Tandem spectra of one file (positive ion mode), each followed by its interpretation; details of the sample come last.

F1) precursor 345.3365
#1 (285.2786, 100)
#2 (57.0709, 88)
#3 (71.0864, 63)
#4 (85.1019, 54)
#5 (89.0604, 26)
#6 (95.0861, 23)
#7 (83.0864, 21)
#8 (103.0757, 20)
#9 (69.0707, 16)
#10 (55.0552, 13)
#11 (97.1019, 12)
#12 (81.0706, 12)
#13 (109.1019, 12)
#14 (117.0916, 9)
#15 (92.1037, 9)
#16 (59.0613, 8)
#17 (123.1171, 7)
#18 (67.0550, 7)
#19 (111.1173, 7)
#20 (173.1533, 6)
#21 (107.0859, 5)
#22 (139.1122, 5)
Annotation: Tentative composition C21H45O3+. This ion alone may not settle the call. Retention time: 131 s. Collision energy 30.
Peak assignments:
- 55.0552 C4H7+
- 57.0709 C4H9+
- 67.0550 C5H7+
- 69.0707 C5H9+
- 71.0864 C5H11+
- 81.0706 C6H9+
- 83.0864 C6H11+
- 85.1019 C6H13+
- 95.0861 C7H11+
- 97.1019 C7H13+
- 103.0757 C5H11O2+
- 107.0859 C8H11+
- 109.1019 C8H13+
- 111.1173 C8H15+
- 117.0916 C6H13O2+
- 123.1171 C9H15+
- 139.1122 C9H15O+

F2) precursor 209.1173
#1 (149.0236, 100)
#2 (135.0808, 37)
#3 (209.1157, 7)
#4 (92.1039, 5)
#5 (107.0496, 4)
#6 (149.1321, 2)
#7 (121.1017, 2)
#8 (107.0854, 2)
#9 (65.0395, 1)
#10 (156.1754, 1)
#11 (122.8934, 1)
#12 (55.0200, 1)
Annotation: Ion formula C12H17O3+; adduct and structure open. Some main peaks are unassigned, so the spectrum may be mixed. The spectrum may be mixed. Retention time: 132 s. Collision energy 30.

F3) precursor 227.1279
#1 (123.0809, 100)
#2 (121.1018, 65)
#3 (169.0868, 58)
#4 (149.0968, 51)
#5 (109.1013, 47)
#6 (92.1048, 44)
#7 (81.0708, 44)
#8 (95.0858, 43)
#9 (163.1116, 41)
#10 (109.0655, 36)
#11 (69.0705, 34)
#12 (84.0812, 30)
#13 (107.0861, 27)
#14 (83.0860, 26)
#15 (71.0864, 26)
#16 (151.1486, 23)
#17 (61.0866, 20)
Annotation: Losses from the precursor: CH2O2 + H2O to 163.1116, C5H8O4 to 95.0858, C6H10O4 to 81.0708. Low-mass fragments fit 151.1486 C11H19+, 121.1018 C9H13+, 109.1013 C8H13+, 109.0655 C7H9O+, 107.0861 C8H11+, 95.0858 C7H11+, 84.0812 C5H10N+, 83.0860 C6H11+, 81.0708 C6H9+, 71.0864 C5H11+, 69.0705 C5H9+. The spectrum may be mixed. Retention time: 133 s. Collision energy 30.

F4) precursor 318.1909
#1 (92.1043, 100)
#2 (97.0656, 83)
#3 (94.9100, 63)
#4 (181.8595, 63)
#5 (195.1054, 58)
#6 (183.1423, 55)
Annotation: Tentative composition C15H28NO6+. This scan alone may not settle the call. Some main peaks are unassigned, so the spectrum may be mixed. Retention time: 133 s. Collision energy 30.

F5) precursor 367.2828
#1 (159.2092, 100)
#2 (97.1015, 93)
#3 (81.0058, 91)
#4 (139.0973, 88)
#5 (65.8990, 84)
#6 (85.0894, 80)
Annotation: Tentative composition C20H40NaO4+. This ion alone may not settle the call. Some main peaks are unassigned, so the spectrum may be mixed. The spectrum may be mixed. Retention time: 133 s. Collision energy 30.

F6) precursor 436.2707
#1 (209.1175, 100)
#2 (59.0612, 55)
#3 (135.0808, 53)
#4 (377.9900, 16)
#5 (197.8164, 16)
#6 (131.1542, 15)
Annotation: [M+NH4]+ of C24H34O6, probably CC(C)OCC(O)COc1ccc(C(C)(C)c2ccc(OCC(O)CO)cc2)cc1. This scan alone may not settle the call. Retention time: 134 s. Collision energy 30.
Chance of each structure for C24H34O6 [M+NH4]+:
- 0.73 CC(C)OCC(O)COc1ccc(C(C)(C)c2ccc(OCC(O)CO)cc2)cc1
- 0.27 not listed
Peak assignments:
- 135.0808 C9H11O+
- 209.1175 C12H17O3+

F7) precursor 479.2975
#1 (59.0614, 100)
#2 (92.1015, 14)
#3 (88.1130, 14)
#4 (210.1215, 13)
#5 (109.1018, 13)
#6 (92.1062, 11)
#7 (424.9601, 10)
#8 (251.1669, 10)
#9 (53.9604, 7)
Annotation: Low-mass fragments fit 109.1018 C8H13+, 88.1130 C5H14N+, 59.0614 C2H7N2+. Candidate ion formulas, none certain: C22H43N2O9+ 0.11. The spectrum may be mixed. Retention time: 135 s. Collision energy 30.

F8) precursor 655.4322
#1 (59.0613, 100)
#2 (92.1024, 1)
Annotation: Tentative composition C38H59N2O7+. This ion alone may not settle the call. Retention time: 136 s. Collision energy 30.
Peak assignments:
- 59.0613 C2H7N2+

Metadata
Species: Homo sapiens
MS platform: Thermo Q Exactive Orbitrap
Material: melanoma cells
Strain: A375
Extract: methanol
Method: positive ion mode, C18 reversed phase
Sample: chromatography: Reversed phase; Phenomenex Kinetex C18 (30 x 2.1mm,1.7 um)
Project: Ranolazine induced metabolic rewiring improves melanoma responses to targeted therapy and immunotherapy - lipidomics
